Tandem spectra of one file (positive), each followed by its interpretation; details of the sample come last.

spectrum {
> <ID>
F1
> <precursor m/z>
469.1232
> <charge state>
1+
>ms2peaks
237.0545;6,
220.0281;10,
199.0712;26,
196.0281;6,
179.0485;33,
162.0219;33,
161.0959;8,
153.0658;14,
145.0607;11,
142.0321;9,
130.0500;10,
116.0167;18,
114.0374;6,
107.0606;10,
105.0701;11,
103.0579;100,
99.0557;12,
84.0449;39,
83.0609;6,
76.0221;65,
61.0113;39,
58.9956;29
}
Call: Likely formula C16H28N4O6S3 ([M+H]+, ion C16H29N4O6S3+). Retention time: 7.2 min.
Fragment ions: 220.0281: C7H10NO5S+ | 199.0712: C8H11N2O4+ | 196.0281: C5H10NO5S+ | 179.0485: C5H11N2O3S+ | 162.0219: C5H8NO3S+ | 161.0959: C11H13O+ | 153.0658: C7H9N2O2+ | 145.0607: C5H9N2O3+ | 142.0321: C6H8NOS+ | 130.0500: C5H8NO3+ | 116.0167: C4H6NOS+ | 114.0374: C5H8NS+ | 107.0606: C6H7N2+ | 105.0701: C8H9+ | 103.0579: C5H11S+ | 99.0557: C4H7N2O+ | 84.0449: C4H6NO+ | 83.0609: C4H7N2+ | 76.0221: C2H6NS+ | 61.0113: C2H5S+ | 58.9956: C2H3S+

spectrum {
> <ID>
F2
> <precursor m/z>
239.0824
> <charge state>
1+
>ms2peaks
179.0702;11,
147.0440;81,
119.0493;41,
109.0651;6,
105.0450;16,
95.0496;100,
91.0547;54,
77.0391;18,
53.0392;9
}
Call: By mass alone: 109.0651 C7H9O+, 105.0450 C6H5N2+, 95.0496 C6H7O+, 91.0547 C7H7+, 77.0391 C6H5+, 53.0392 C4H5+. Often a marker: 91.0547 (benzyl or tropylium); isomers are possible. Tentative formulas, best first: C13H16ClO2+ 0.45. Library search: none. Retention time: 7.2 min.

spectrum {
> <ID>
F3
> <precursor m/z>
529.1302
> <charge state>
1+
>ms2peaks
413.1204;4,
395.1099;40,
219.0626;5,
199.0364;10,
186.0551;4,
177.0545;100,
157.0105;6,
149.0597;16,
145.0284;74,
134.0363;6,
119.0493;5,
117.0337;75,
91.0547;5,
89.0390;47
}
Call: [M+Na]+ of C24H26O12; a weak lead is Feruloylmalate(4-O-8)Coniferyl alcohol-2, COc1cc(C(O)C(CO)Oc2ccc(C=CC(=O)OC(CC(=O)O)C(=O)O)cc2OC)ccc1O or something close to it. Retention time: 7.2 min.
Fragment ions: 413.1204: C20H22NaO8+ | 395.1099: C20H20NaO7+ | 219.0626: C10H12NaO4+ | 199.0364: C10H8NaO3+ | 177.0545: C10H9O3+ | 157.0105: C4H6NaO5+ | 149.0597: C9H9O2+ | 145.0284: C9H5O2+ | 119.0493: C8H7O+ | 117.0337: C8H5O+ | 91.0547: C7H7+ | 89.0390: C7H5+

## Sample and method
Source: Arabidopsis thaliana
Instrument: Q Exactive
Genotype: wild type (Col)
Setting: far-red enriched light
Material: leaves
Method: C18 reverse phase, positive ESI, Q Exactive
Time: 0 h after wounding
Treatment: wounding
Extract: methanol-water (1:1)
Dataset: Athaliana WT mutant 0-6h positive mode
Accession: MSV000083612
